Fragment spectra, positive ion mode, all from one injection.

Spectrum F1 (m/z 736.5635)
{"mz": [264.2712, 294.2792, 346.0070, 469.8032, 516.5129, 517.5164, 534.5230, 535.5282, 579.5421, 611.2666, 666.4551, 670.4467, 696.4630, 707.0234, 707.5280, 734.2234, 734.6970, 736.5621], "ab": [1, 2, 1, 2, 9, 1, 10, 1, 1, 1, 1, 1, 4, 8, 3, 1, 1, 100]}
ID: Probably HexCer 35:1;O2, C41H79NO8, as [M+Na]+. Another ion of the same compound would help confirm this. (p = 0.74). RT = 377 s.
Peak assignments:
- 264.2712 C18H34N+
- 579.5421 C39H72NaO+ (loss of C2H7NO7)
- 736.5621 C41H79NNaO8+ precursor

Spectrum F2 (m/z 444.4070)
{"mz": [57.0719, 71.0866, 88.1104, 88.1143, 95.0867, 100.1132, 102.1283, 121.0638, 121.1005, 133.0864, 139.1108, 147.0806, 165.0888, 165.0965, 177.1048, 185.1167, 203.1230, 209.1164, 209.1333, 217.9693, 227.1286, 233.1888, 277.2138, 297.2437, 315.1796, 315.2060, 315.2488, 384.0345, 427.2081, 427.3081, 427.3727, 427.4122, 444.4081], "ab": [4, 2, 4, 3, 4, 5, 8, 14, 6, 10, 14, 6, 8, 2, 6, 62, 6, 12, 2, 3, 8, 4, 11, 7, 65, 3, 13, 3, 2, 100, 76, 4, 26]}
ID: C26H54NO4+; most likely C26H50O4 as [M+NH4]+. No structure assigned. RT = 405 s

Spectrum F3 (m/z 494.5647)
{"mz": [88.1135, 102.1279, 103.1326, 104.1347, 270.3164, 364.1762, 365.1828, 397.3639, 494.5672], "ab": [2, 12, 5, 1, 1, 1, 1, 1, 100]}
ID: Ion formula probably C34H72N+. (p = 0.81). RT = 421 s.
Peak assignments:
- 88.1135 C5H14N+
- 102.1279 C6H16N+
- 270.3164 C18H40N+
- 494.5672 C34H72N+ precursor

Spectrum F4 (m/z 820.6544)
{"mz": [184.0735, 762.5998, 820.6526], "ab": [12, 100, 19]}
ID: Ion formula probably C49H91NO6P+. Another ion of the same compound would help confirm this. (p = 0.60). RT = 444 s.
Peak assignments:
- 184.0735 C5H15NO4P+
- 820.6526 C49H91NO6P+ precursor

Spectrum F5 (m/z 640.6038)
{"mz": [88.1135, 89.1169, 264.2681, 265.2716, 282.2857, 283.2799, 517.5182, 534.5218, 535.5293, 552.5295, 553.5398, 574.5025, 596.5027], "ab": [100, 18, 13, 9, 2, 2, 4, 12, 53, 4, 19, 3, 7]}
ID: Candidate ion formulas, none certain: C43H78NO2+ (68% of fragment height). Assuming C43H78NO2+: assigned ions: 553.5398 C39H69O+, 535.5293 C39H67+, 534.5218 C35H68NO2+, 264.2681 C18H34N+. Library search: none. RT = 428 s

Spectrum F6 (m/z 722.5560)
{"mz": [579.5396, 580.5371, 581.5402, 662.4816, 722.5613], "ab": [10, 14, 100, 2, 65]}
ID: Precursor loses C2H8NO4P to 581.5402. Candidate ion formulas, none certain: C42H76NO8+ (90% of fragment height). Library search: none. RT = 429 s

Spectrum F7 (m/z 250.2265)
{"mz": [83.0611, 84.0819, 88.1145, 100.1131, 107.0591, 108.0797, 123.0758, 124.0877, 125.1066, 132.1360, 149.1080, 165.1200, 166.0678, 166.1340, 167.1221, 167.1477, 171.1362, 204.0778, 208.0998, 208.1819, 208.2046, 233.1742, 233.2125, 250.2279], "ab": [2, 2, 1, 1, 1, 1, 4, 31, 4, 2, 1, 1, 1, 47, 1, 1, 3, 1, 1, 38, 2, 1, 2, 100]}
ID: C15H28N3+; most likely C15H27N3 as [M+H]+. No structure assigned. (p = 0.86). RT = 418 s.
Peak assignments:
- 84.0819 C5H10N+ (loss of C10H18N2)
- 124.0877 C6H10N3+ (loss of C9H18)
- 125.1066 C7H13N2+ (loss of C8H15N)
- 166.1340 C9H16N3+ (loss of C6H12)
- 208.1819 C12H22N3+ (loss of C3H6)
- 250.2279 C15H28N3+ precursor

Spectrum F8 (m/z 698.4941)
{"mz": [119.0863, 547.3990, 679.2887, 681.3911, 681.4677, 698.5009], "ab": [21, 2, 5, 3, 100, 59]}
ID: Ion formula probably C42H68NO7+. (p = 0.58). RT = 369 s.
Peak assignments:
- 119.0863 C9H11+
- 681.4677 C42H65O7+ (loss of NH3)
- 698.5009 C42H68NO7+ precursor
Ranked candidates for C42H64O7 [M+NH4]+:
- CCCCCCCCCCCCCCCCCC(=O)OCC(O)C1OC(c2ccc(C)c(C)c2)OC2COC(c3ccc(C)c(C)c3)OC21 0.14
- none of these 0.86

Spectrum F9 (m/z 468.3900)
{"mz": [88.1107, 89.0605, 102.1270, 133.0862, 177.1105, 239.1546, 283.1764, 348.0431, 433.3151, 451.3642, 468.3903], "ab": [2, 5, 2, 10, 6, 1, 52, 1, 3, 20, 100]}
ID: [M+NH4]+ of C24H50O7; a weak lead is Hexaethylene glycol monododecyl ether, CCCCCCCCCCCCOCCOCCOCCOCCOCCOCCO or something close to it. Likely class: Organooxygen compounds. (p = 0.51). RT = 403 s.
Peak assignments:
- 283.1764 C12H27O7+ (loss of C12H27N)
- 451.3642 C24H51O7+ (loss of NH3)
- 468.3903 C24H54NO7+ precursor
Ranked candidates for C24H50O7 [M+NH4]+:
- Hexaethylene glycol monododecyl ether, CCCCCCCCCCCCOCCOCCOCCOCCOCCOCCO 0.27
- CCCCCCCCCCC(C)OCCOCCOCCOCCOCCOCCO (in silico) 0.04
- CCCCCCCC(CCCC)OCCOCCOCCOCCOCCOCCO 0.03
- none of these 0.66

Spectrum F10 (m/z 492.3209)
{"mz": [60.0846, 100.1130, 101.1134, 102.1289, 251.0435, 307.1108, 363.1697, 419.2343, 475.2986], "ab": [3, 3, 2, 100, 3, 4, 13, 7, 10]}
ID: Precursor loses NH3 to 475.2986. By mass alone: 102.1289 C6H16N+. Candidate ion formulas, none certain: C30H42N3O3+ (85% of fragment height). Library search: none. RT = 451 s

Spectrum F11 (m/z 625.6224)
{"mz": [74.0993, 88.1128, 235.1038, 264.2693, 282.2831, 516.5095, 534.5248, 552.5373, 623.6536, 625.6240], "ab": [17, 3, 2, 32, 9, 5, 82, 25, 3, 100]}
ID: Candidate ion formulas, none certain: C39H81N2O3+ (37% of fragment height). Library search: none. RT = 428 s

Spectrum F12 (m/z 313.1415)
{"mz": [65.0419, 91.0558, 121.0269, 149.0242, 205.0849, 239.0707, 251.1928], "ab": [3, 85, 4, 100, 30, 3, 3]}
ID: [M+H]+ of C19H20O4; probably Benzyl butyl phthalate, CCCCOC(=O)c1ccccc1C(=O)OCc1ccccc1 or a near isomer. Likely class: Benzene and substituted derivatives. (p = 0.81). RT = 393 s.
Peak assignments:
- 91.0558 C7H7+
- 149.0242 C8H5O3+ (loss of C11H16O)
- 205.0849 C12H13O3+ (loss of C7H8O)
Ranked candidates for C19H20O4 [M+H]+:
- Benzyl butyl phthalate, CCCCOC(=O)c1ccccc1C(=O)OCc1ccccc1 0.45
- none of these 0.55

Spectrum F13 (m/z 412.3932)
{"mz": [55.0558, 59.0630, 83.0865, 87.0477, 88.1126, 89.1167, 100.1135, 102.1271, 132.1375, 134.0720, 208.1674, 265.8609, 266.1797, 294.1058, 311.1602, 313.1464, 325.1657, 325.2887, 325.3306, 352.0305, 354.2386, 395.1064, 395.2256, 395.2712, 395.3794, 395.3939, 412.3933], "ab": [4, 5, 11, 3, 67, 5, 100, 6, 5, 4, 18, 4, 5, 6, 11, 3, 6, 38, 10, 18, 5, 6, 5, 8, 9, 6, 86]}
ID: Candidate ion formulas, none certain: C29H50N+ (42% of fragment height). Assuming C29H50N+: assigned ions: 325.2887 C24H37+, 102.1271 C6H16N+, 100.1135 C6H14N+, 88.1126 C5H14N+, 83.0865 C6H11+. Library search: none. RT = 398 s

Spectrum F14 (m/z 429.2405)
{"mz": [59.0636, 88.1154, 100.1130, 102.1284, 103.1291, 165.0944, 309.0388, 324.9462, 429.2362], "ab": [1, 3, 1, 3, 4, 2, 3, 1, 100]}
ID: By mass alone: 102.1284 C6H16N+, 100.1130 C6H14N+. No confident formula. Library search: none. RT = 405 s

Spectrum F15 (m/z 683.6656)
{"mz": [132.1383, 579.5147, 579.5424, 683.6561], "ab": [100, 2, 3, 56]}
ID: By mass alone: 132.1383 C7H18NO+. Candidate ion formulas, none certain: C42H87N2O4+ (68% of fragment height). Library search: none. RT = 424 s

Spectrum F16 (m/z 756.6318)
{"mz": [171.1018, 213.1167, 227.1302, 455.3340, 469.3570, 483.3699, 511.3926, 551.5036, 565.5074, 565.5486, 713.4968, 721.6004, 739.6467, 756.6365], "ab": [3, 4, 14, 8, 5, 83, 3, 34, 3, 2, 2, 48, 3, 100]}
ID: Ion formula probably C44H86NO8+. RT = 451 s.
Peak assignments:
- 171.1018 C9H15O3+
- 455.3340 C26H47O6+
- 469.3570 C27H49O6+
- 483.3699 C28H51O6+
- 551.5036 C35H67O4+
- 721.6004 C44H81O7+ (loss of H2O + NH3)
- 756.6365 C44H86NO8+ precursor

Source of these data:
Material: lipid standards
Run type: standard
Study: Metabolomics Workbench ST000672 - GNPS - Diabetic Microvascular Plasma/Tissue Comparison (part II)
Tags: Metabolomics Workbench, ST000672, MS analysis
Accession: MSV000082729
